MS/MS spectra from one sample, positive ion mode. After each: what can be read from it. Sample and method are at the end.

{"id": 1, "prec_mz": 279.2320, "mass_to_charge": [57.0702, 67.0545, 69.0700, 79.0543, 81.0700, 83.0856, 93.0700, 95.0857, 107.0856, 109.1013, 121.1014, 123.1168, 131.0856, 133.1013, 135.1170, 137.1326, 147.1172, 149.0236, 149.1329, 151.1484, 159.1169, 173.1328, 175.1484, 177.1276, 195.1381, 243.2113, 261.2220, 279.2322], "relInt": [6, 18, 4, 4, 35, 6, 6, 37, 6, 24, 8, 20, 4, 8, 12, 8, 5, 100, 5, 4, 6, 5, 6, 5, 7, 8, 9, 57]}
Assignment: Main product ions: 109.1013 C8H13+, 95.0857 C7H11+, 81.0700 C6H9+. Ion formula C18H31O2+; adduct and structure open. Class: Fatty Acyls. tR 1308 s.

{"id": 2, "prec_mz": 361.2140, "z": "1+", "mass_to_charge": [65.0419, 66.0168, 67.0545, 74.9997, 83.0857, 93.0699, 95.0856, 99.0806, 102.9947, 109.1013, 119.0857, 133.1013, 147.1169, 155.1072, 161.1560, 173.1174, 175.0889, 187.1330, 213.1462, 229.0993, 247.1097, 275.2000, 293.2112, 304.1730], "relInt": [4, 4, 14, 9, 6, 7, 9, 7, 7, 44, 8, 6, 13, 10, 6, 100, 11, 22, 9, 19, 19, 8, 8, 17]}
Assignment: Ranked ion formulas (unconfirmed): C20H34KO3+, score 0.17. By mass alone: 173.1174 C9H17O3+, 155.1072 C9H15O2+, 147.1169 C11H15+, 109.1013 C8H13+, 67.0545 C5H7+. tR 1308 s.

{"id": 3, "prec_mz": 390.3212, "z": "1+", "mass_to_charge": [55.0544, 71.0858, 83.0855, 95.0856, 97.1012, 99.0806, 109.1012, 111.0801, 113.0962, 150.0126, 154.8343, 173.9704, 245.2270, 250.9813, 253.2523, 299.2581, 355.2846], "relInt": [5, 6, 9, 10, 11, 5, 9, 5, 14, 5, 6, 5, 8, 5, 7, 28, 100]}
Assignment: Tentatively the lipid MG 18:1;O (C21H40O5, [M+NH4]+). tR 1311 s.

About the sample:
Listed for the study as a whole: Synechococcus, environmental samples
MS platform: Q Exactive HF
Preparation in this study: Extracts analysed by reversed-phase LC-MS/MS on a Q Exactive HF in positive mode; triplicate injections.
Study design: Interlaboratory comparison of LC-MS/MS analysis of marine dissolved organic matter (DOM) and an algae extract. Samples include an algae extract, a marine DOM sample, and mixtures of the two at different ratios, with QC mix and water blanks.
Method: positive mode LC-MS/MS, Q Exactive HF
Material: algae extract
Title: DOM Interlab-LCMS 2021 - Lab24
